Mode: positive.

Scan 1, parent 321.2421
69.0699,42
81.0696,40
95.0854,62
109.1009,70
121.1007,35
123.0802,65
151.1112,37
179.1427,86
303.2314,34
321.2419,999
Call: Tentatively the lipid FA 20:4;O (C20H32O3, [M+H]+). It comes off at 327 s. Energy setting: 32.
Peaks:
69.0699 C5H9+
81.0696 C6H9+
95.0854 C7H11+
109.1009 C8H13+
151.1112 C10H15O+
179.1427 C12H19O+
303.2314 C20H31O2+
321.2419 precursor

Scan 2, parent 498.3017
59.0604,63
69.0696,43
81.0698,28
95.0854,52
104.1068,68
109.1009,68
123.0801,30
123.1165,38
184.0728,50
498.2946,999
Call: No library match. No confident formula. By mass alone: 109.1009 C8H13+, 104.1068 C5H14NO+, 95.0854 C7H11+, 81.0698 C6H9+, 69.0696 C5H9+, 59.0604 C2H7N2+. It comes off at 355 s. Energy setting: 32.

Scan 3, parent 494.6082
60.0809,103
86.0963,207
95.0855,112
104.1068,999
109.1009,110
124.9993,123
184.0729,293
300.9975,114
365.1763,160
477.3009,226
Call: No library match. No confident formula. By mass alone: 109.1009 C8H13+, 104.1068 C5H14NO+, 95.0855 C7H11+, 86.0963 C5H12N+, 60.0809 C3H10N+. It comes off at 318 s. Energy setting: 32.

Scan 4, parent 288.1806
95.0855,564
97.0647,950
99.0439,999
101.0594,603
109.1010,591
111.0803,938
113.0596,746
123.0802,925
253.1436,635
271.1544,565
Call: Likely formula C14H22O5 ([M+NH4]+, ion C14H26NO5+). It comes off at 337 s. Energy setting: 32.
Peaks:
95.0855 C7H11+
97.0647 C6H9O+
99.0439 C5H7O2+
101.0594 C5H9O2+
109.1010 C8H13+
111.0803 C7H11O+
113.0596 C6H9O2+
253.1436 C14H21O4+
271.1544 C14H23O5+

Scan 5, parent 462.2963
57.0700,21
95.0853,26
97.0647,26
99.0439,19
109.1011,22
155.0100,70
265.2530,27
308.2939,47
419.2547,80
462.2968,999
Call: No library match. Candidate ion formulas, none certain: C23H45NO6P+ 0.42. By mass alone: 109.1011 C8H13+, 95.0853 C7H11+, 57.0700 C4H9+. It comes off at 335 s. Energy setting: 32.

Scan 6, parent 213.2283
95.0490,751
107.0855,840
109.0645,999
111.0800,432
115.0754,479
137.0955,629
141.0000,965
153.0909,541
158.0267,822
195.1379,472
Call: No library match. No confident formula. It comes off at 316 s. Energy setting: 32.

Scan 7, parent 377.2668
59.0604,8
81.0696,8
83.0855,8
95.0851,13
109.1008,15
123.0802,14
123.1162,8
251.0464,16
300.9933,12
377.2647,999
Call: The ion is C21H38NaO4+. This ion alone may not settle the call. It comes off at 347 s. Energy setting: 32.
Peaks:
81.0696 C6H9+
83.0855 C6H11+
95.0851 C7H11+
109.1008 C8H13+
377.2647 precursor

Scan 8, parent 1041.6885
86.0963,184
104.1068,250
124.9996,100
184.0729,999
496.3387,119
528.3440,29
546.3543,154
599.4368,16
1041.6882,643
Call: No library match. No confident formula. By mass alone: 104.1068 C5H14NO+, 86.0963 C5H12N+. It comes off at 298 s. Energy setting: 32.

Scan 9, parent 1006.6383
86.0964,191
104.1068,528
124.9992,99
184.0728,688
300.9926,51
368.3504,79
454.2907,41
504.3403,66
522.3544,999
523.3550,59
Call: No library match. No confident formula. By mass alone: 104.1068 C5H14NO+, 86.0964 C5H12N+. It comes off at 324 s. Energy setting: 32.

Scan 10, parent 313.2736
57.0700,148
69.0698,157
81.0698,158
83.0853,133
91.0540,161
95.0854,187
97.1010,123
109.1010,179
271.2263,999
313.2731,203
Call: Likely formula C19H36O3 ([M+H]+, ion C19H37O3+). It comes off at 351 s. Energy setting: 32.
Peaks:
57.0700 C4H9+
69.0698 C5H9+
81.0698 C6H9+
83.0853 C6H11+
91.0540 C7H7+
95.0854 C7H11+
97.1010 C7H13+
109.1010 C8H13+
271.2263 C16H31O3+
313.2731 precursor

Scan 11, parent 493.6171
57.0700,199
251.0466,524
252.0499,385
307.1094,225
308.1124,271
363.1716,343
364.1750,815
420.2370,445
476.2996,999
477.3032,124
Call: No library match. No confident formula. By mass alone: 57.0700 C4H9+. The spectrum may be mixed. It comes off at 317 s. Energy setting: 32.

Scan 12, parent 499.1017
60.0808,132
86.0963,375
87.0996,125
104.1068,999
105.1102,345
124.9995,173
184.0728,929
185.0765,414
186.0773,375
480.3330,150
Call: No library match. No confident formula. By mass alone: 104.1068 C5H14NO+, 86.0963 C5H12N+, 60.0808 C3H10N+. The spectrum may be mixed. It comes off at 315 s. Energy setting: 32.

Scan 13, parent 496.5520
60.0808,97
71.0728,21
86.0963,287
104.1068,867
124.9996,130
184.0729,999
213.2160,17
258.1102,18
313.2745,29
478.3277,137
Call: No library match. No confident formula. By mass alone: 104.1068 C5H14NO+, 86.0963 C5H12N+, 60.0808 C3H10N+. The spectrum may be mixed. It comes off at 315 s. Energy setting: 32.

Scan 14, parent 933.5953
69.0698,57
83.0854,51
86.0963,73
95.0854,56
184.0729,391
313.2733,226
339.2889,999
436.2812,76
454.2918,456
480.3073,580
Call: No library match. No confident formula. By mass alone: 95.0854 C7H11+, 86.0963 C5H12N+, 83.0854 C6H11+, 69.0698 C5H9+. It comes off at 322 s. Energy setting: 32.

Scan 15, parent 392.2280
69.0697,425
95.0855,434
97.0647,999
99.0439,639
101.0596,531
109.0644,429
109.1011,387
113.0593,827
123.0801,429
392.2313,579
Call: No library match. Candidate ion formulas, none certain: C18H34NO8+ 0.78; C22H34NO3S+ 0.13. Assuming C18H34NO8+: fragments: 113.0593 C6H9O2+, 109.1011 C8H13+, 109.0644 C7H9O+, 101.0596 C5H9O2+, 99.0439 C5H7O2+, 97.0647 C6H9O+, 95.0855 C7H11+, 69.0697 C5H9+. It comes off at 342 s. Energy setting: 32.

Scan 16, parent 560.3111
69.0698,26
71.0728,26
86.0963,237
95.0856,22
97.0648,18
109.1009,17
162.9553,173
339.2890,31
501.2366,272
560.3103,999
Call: Likely the lipid LPC 18:1 (C26H52NO7P, [M+K]+). This ion alone may not settle the call. It comes off at 311 s. Energy setting: 32.
Peaks:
69.0698 C5H9+
86.0963 C5H12N+
95.0856 C7H11+
97.0648 C6H9O+
109.1009 C8H13+
162.9553 C2H5KO4P+
339.2890 C21H39O3+
501.2366 C23H43KO7P+
560.3103 precursor

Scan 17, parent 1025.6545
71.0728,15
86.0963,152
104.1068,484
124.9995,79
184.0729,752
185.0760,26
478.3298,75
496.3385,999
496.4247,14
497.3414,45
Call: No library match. No confident formula. By mass alone: 104.1068 C5H14NO+, 86.0963 C5H12N+. It comes off at 318 s. Energy setting: 32.

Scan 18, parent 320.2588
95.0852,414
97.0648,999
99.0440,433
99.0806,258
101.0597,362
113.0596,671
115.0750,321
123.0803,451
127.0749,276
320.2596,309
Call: Likely formula C20H30O2 ([M+NH4]+, ion C20H34NO2+). It comes off at 347 s. Energy setting: 32.
Peaks:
95.0852 C7H11+
97.0648 C6H9O+
99.0440 C5H7O2+
99.0806 C6H11O+
101.0597 C5H9O2+
113.0596 C6H9O2+
115.0750 C6H11O2+
127.0749 C7H11O2+
320.2596 precursor

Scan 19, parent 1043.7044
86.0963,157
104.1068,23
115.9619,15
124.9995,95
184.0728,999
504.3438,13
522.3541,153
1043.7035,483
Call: Likely the lipid LPC 18:1 (C26H52NO7P, [2M+H]+). This ion alone may not settle the call. It comes off at 311 s. Energy setting: 32.
Peaks:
86.0963 C5H12N+
124.9995 C2H6O4P+
184.0728 C5H15NO4P+
1043.7035 precursor

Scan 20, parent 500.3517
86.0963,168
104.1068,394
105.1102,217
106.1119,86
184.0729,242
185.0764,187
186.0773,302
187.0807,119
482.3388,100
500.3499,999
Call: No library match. No confident formula. Mass differences fit H2O to 482.3388. By mass alone: 104.1068 C5H14NO+, 86.0963 C5H12N+. It comes off at 316 s. Energy setting: 32.

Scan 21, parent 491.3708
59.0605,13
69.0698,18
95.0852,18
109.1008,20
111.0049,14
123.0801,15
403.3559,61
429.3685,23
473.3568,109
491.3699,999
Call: Likely formula C28H52O5 ([M+Na]+, ion C28H52NaO5+). This ion alone may not settle the call. It comes off at 354 s. Energy setting: 32.
Peaks:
69.0698 C5H9+
95.0852 C7H11+
109.1008 C8H13+
111.0049 C3H4NaO3+
429.3685 C27H50NaO2+
473.3568 C28H50NaO4+
491.3699 precursor

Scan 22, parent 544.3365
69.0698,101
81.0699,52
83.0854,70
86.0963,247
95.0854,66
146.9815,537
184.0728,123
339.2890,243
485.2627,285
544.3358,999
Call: Likely the lipid LPC 18:1 (C26H52NO7P, [M+Na]+). It comes off at 309 s. Energy setting: 32.
Peaks:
69.0698 C5H9+
81.0699 C6H9+
83.0854 C6H11+
86.0963 C5H12N+
95.0854 C7H11+
146.9815 C2H5NaO4P+
339.2890 C21H39O3+
485.2627 C23H43NaO7P+
544.3358 precursor

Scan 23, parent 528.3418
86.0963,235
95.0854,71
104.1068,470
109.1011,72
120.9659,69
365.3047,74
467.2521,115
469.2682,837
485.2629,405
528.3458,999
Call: Likely the lipid LPC O-18:2 (C26H52NO6P, [M+Na]+). The spectrum may be mixed. It comes off at 345 s. Energy setting: 32.
Peaks:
86.0963 C5H12N+
95.0854 C7H11+
104.1068 C5H14NO+
109.1011 C8H13+
365.3047 C23H41O3+
469.2682 C23H43NaO6P+
528.3458 precursor

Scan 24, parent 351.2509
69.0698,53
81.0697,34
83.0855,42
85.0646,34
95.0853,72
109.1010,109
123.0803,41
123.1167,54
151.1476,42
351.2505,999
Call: Tentative composition C21H35O4+. May be an in-source fragment. It comes off at 344 s. Energy setting: 32.
Peaks:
69.0698 C5H9+
81.0697 C6H9+
83.0855 C6H11+
85.0646 C5H9O+
95.0853 C7H11+
109.1010 C8H13+
151.1476 C11H19+
351.2505 precursor

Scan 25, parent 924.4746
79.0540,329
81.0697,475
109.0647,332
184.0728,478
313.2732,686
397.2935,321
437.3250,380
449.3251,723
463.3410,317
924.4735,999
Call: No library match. No confident formula. By mass alone: 81.0697 C6H9+, 79.0540 C6H7+. It comes off at 328 s. Energy setting: 32.

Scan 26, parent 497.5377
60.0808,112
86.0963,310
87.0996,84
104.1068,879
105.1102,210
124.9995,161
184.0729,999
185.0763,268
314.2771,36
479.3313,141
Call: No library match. No confident formula. By mass alone: 104.1068 C5H14NO+, 86.0963 C5H12N+, 60.0808 C3H10N+. The spectrum may be mixed. It comes off at 316 s. Energy setting: 32.

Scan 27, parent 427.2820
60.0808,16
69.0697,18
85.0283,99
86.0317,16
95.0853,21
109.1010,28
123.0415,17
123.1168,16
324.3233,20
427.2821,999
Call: Likely formula C25H40O4 ([M+Na]+, ion C25H40NaO4+). This ion alone may not settle the call. It comes off at 346 s. Energy setting: 32.
Peaks:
69.0697 C5H9+
85.0283 C4H5O2+
95.0853 C7H11+
109.1010 C8H13+
123.0415 C5H8NaO2+
427.2821 precursor

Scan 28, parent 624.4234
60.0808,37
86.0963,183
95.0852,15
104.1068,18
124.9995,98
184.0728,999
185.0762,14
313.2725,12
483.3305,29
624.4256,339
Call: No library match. Candidate ion formulas, none certain: C31H63NO9P+ 0.59; C36H59NNaO6+ 0.09. If right, neutral C31H62NO9P, [M+H]+. Assuming C31H63NO9P+: fragments: 184.0728 C5H15NO4P+, 124.9995 C2H6O4P+, 86.0963 C5H12N+. It comes off at 312 s. Energy setting: 32.

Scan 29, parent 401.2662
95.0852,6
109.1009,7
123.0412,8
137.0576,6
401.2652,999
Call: Tentative composition C23H38NaO4+. It comes off at 345 s. Energy setting: 32.
Peaks:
95.0852 C7H11+
109.1009 C8H13+
123.0412 C5H8NaO2+
137.0576 C6H10NaO2+
401.2652 precursor

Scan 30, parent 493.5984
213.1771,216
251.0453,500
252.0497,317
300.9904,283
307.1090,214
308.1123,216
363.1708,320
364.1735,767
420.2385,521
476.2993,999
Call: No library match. No confident formula. It comes off at 315 s. Energy setting: 32.

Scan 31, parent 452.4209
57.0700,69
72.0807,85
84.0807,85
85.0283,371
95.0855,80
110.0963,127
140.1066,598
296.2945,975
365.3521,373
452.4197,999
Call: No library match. Candidate ion formulas, none certain: C27H54N3O2+ 0.19. By mass alone: 110.0963 C7H12N+, 95.0855 C7H11+, 85.0283 C4H5O2+, 84.0807 C5H10N+, 72.0807 C4H10N+, 57.0700 C4H9+. It comes off at 352 s. Energy setting: 32.

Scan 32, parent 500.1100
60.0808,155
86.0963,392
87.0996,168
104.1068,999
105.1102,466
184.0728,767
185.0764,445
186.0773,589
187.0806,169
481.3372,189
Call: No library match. No confident formula. By mass alone: 104.1068 C5H14NO+, 86.0963 C5H12N+, 60.0808 C3H10N+. The spectrum may be mixed. It comes off at 316 s. Energy setting: 32.

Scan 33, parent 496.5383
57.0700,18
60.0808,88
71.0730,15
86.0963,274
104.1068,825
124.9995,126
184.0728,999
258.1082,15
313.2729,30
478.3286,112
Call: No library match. No confident formula. By mass alone: 104.1068 C5H14NO+, 86.0963 C5H12N+, 60.0808 C3H10N+. The spectrum may be mixed. It comes off at 314 s. Energy setting: 32.

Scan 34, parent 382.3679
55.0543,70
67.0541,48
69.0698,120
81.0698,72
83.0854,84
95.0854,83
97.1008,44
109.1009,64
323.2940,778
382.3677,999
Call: Likely formula C24H48NO2 ([M]+, ion C24H48NO2+). It comes off at 353 s. Energy setting: 32.
Peaks:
55.0543 C4H7+
67.0541 C5H7+
69.0698 C5H9+
81.0698 C6H9+
83.0854 C6H11+
95.0854 C7H11+
97.1008 C7H13+
109.1009 C8H13+
323.2940 C21H39O2+
382.3677 precursor

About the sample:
Sample origin: Mus musculus
Acquired on: Thermo Q Exactive HF hybrid Orbitrap
Material: liver
Medium: standard chow diet
Dataset: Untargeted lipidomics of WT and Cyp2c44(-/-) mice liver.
